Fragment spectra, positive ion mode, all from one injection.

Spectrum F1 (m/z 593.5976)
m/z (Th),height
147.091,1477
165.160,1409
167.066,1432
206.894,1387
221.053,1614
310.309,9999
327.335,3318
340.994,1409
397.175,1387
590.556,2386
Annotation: Best ion formula, uncertain: C38H77N2O2+. Much of the strong signal is not assigned to this ion. RT = 638 s

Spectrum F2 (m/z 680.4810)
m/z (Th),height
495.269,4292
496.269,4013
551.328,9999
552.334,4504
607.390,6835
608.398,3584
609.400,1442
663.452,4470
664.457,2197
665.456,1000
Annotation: Likely Tris(2,4-di-tert-butylphenyl)phosphate, CC(C)(C)c1ccc(OP(=O)(Oc2ccc(C(C)(C)C)cc2C(C)(C)C)Oc2ccc(C(C)(C)C)cc2C(C)(C)C)c(C(C)(C)C)c1 (C42H63O4P, [M+NH4]+). Class: Organic phosphoric acids and derivatives. Estimated probability 0.78. RT = 666 s.
Structure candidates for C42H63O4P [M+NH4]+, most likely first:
- 78% Tris(2,4-di-tert-butylphenyl)phosphate, CC(C)(C)c1ccc(OP(=O)(Oc2ccc(C(C)(C)C)cc2C(C)(C)C)Oc2ccc(C(C)(C)C)cc2C(C)(C)C)c(C(C)(C)C)c1
- 22% other
Annotated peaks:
- m/z 495.269 C30H40O4P+
- m/z 551.328 C34H48O4P+
- m/z 607.390 C38H56O4P+
- m/z 663.452 C42H64O4P+

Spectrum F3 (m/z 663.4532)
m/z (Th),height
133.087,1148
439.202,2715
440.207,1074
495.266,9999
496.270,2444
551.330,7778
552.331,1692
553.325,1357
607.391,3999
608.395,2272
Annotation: [M+H]+ of C42H63O4P; best candidate, uncertain: Tris(2,4-di-tert-butylphenyl)phosphate, CC(C)(C)c1ccc(OP(=O)(Oc2ccc(C(C)(C)C)cc2C(C)(C)C)Oc2ccc(C(C)(C)C)cc2C(C)(C)C)c(C(C)(C)C)c1. Estimated probability 0.50. RT = 668 s.
Structure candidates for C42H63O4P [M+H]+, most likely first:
- 50% Tris(2,4-di-tert-butylphenyl)phosphate, CC(C)(C)c1ccc(OP(=O)(Oc2ccc(C(C)(C)C)cc2C(C)(C)C)Oc2ccc(C(C)(C)C)cc2C(C)(C)C)c(C(C)(C)C)c1
- 5% tris(3,4-ditert-butylphenyl) phosphate, CC(C)(C)c1ccc(OP(=O)(Oc2ccc(C(C)(C)C)c(C(C)(C)C)c2)Oc2ccc(C(C)(C)C)c(C(C)(C)C)c2)cc1C(C)(C)C
- 4% tris(3,5-ditert-butylphenyl) phosphate, CC(C)(C)c1cc(OP(=O)(Oc2cc(C(C)(C)C)cc(C(C)(C)C)c2)Oc2cc(C(C)(C)C)cc(C(C)(C)C)c2)cc(C(C)(C)C)c1
- 4% tris(2,5-ditert-butylphenyl) phosphate, CC(C)(C)c1ccc(C(C)(C)C)c(OP(=O)(Oc2cc(C(C)(C)C)ccc2C(C)(C)C)Oc2cc(C(C)(C)C)ccc2C(C)(C)C)c1
- 37% other
Annotated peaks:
- m/z 439.202 C26H32O4P+
- m/z 495.266 C30H40O4P+
- m/z 551.330 C34H48O4P+
- m/z 607.391 C38H56O4P+

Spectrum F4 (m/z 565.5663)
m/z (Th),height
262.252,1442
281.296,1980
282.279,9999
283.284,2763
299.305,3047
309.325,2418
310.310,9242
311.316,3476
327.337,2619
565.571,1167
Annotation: Likely N-[2-(hexadecanoylamino)ethyl]octadecanamide, CCCCCCCCCCCCCCCCCC(=O)NCCNC(=O)CCCCCCCCCCCCCCC or a close isomer (C36H72N2O2, [M+H]+). Class: Fatty Acyls. Estimated probability 0.74. RT = 633 s.
Structure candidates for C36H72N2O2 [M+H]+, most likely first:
- 74% N-[2-(hexadecanoylamino)ethyl]octadecanamide, CCCCCCCCCCCCCCCCCC(=O)NCCNC(=O)CCCCCCCCCCCCCCC
- 26% other
Annotated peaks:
- m/z 262.252 C18H32N+
- m/z 281.296 C18H37N2+
- m/z 282.279 C18H36NO+
- m/z 299.305 C18H39N2O+
- m/z 309.325 C20H41N2+
- m/z 310.310 C20H40NO+
- m/z 327.337 C20H43N2O+
- m/z 565.571 C36H73N2O2+ (precursor)

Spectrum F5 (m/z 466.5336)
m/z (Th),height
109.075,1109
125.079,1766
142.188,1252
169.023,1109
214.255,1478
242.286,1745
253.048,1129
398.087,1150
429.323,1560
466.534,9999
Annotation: Best ion formula, uncertain: C32H68N+. Much of the strong signal is not assigned to this ion. RT = 565 s

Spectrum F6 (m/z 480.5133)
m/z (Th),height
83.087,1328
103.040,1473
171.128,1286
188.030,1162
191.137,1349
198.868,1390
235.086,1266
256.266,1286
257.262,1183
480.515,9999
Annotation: Best ion formula, uncertain: C32H66NO+. RT = 578 s

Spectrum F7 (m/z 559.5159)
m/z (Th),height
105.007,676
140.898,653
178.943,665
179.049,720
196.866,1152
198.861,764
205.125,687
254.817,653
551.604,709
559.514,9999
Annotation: Best ion formula, uncertain: C34H68N2NaO2+. This ion alone may not settle the call. RT = 730 s

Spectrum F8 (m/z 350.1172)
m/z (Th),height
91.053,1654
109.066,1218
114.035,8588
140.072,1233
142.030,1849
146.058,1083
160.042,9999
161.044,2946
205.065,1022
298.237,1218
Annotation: Tentatively Ampicillin, CC1(C)SC2C(NC(=O)C(N)c3ccccc3)C(=O)N2C1C(=O)O or a related isomer (C16H19N3O4S, [M+H]+). Estimated probability 0.57. RT = 200 s.
Structure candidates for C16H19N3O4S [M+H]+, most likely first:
- 57% Ampicillin, CC1(C)SC2C(NC(=O)C(N)c3ccccc3)C(=O)N2C1C(=O)O
- 43% other
Annotated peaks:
- m/z 91.053 C7H7+
- m/z 140.072 C7H10NO2+
- m/z 160.042 C6H10NO2S+

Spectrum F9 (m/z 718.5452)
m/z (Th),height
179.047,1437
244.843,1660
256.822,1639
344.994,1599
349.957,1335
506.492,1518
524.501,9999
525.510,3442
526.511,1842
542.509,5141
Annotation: Best ion formula, uncertain: C39H76NO10+. Class: Sphingolipids. Estimated probability 0.84. RT = 555 s.
Structure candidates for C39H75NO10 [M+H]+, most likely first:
- 14% CCCCCCCCCCCCCCCC(O)C(COC1OC(C(=O)O)C(O)C(O)C1O)NC(=O)C(O)CCCCCCCCCCCCC
- 5% CCCCCCCCCCCCCCCC(O)C(COC1OC(C(=O)OC)C(O)C(O)C1O)NC(=O)C(O)CCCCCCCCCCCC
- 81% other
Annotated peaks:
- m/z 506.492 C33H64NO2+
- m/z 524.501 C33H66NO3+

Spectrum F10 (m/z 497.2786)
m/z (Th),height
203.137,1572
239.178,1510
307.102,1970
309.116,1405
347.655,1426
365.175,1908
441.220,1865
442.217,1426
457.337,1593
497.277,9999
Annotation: Best ion formula, uncertain: C30H38N2NaO3+. This ion alone may not settle the call. Much of the strong signal is not assigned to this ion. RT = 494 s

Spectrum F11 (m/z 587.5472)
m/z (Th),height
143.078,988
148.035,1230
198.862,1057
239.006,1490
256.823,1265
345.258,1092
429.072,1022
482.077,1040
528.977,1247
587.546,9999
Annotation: Ion formula C36H72N2NaO2+; adduct and structure open. This ion alone may not settle the call. RT = 629 s

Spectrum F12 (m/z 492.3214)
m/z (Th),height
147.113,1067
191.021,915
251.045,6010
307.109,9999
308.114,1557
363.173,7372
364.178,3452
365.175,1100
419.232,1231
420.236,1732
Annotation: Best ion formula, uncertain: C30H42N3O3+. This scan alone may not settle the call. Estimated probability 0.76. RT = 494 s.
Annotated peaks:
- m/z 147.113 C6H15N2O2+
- m/z 307.109 C18H15N2O3+
- m/z 363.173 C22H23N2O3+
- m/z 419.232 C26H31N2O3+

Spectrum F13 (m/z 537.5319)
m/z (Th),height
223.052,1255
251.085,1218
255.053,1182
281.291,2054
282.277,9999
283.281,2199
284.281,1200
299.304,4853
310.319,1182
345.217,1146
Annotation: Best ion formula, uncertain: C34H69N2O2+. This scan alone may not settle the call. RT = 730 s

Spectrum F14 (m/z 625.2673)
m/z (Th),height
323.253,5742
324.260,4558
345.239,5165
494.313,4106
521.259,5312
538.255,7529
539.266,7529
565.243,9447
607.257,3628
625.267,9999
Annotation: Losses from the precursor: H2O to 607.257, C2H4O2 to 565.243, C3H2O3 to 539.266. Ranked ion formulas (unconfirmed): C34H42ClN2O7+, score 0.08. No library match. RT = 470 s

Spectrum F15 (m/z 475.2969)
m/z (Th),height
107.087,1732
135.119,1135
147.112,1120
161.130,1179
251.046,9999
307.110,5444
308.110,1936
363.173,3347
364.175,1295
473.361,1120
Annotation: Best ion formula, uncertain: C28H44O4P+. Class: Organic phosphoric acids and derivatives. Estimated probability 0.60. RT = 494 s.
Structure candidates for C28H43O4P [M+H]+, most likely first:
- 29% CC(C)(C)CC(C)(C)c1ccc(OP(=O)(O)Oc2ccc(C(C)(C)CC(C)(C)C)cc2)cc1
- 12% bis(4-tert-butylphenyl) 2-ethylhexyl phosphate, CCCCC(CC)COP(=O)(Oc1ccc(C(C)(C)C)cc1)Oc1ccc(C(C)(C)C)cc1
- 5% bis(2,4-ditert-butylphenyl) hydrogen phosphate, CC(C)(C)c1ccc(OP(=O)(O)Oc2ccc(C(C)(C)C)cc2C(C)(C)C)c(C(C)(C)C)c1
- 3% bis(4-octylphenyl) hydrogen phosphate, CCCCCCCCc1ccc(OP(=O)(O)Oc2ccc(CCCCCCCC)cc2)cc1
- 51% other
Annotated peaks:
- m/z 107.087 C8H11+
- m/z 251.046 C12H12O4P+
- m/z 307.110 C16H20O4P+
- m/z 363.173 C20H28O4P+

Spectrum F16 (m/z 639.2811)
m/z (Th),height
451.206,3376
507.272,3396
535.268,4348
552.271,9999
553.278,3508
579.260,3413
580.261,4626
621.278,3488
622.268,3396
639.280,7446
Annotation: Best ion formula, uncertain: C36H39N4O7+. The call may need more than this one scan. RT = 511 s

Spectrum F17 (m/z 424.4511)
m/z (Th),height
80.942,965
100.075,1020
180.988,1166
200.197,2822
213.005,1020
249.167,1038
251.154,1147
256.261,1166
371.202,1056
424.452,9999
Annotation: Formula: undetermined. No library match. RT = 656 s

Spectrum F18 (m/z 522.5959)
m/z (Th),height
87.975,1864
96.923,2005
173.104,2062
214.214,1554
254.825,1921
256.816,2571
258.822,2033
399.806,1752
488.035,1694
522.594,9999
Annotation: Best ion formula, uncertain: C36H76N+. Much of the strong signal is not assigned to this ion. RT = 642 s

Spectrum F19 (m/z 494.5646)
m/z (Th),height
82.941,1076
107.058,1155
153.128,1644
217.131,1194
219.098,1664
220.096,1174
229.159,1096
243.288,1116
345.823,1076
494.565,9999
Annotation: Best ion formula, uncertain: C34H72N+. This scan alone may not settle the call. Much of the strong signal is not assigned to this ion. RT = 602 s

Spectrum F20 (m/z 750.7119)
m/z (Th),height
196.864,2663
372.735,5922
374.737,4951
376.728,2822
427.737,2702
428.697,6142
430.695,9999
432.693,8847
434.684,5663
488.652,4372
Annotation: Best ion formula, uncertain: C51H92NO2+. Much of the strong signal is not assigned to this ion. RT = 613 s

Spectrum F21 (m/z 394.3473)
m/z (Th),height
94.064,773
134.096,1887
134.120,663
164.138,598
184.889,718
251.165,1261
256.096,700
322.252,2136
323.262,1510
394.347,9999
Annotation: Likely DODPA, CC(C)(C)CC(C)(C)c1ccc(Nc2ccc(C(C)(C)CC(C)(C)C)cc2)cc1 (C28H43N, [M+H]+). RT = 586 s

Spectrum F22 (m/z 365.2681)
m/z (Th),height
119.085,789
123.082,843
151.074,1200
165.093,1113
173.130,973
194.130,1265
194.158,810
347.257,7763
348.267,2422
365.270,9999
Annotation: Best ion formula, uncertain: C22H37O4+. Estimated probability 0.87. RT = 387 s.
Annotated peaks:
- m/z 119.085 C9H11+
- m/z 151.074 C9H11O2+
- m/z 347.257 C22H35O3+
- m/z 365.270 C22H37O4+ (precursor)

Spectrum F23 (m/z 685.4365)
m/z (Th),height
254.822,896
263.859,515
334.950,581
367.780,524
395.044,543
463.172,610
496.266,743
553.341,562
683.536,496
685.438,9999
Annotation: Ion formula C42H63NaO4P+; adduct and structure open. This ion alone may not settle the call. RT = 665 s

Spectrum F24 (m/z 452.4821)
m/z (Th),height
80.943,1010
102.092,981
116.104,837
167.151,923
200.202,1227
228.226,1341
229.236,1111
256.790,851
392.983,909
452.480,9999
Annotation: Best ion formula, uncertain: C30H62NO+. This scan alone may not settle the call. RT = 716 s

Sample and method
Organism: Porites
Mass spectrometer: maXis
Study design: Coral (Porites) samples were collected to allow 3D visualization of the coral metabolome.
Run details: material: coral tissue
Dataset: 3D Coral Metabolomics
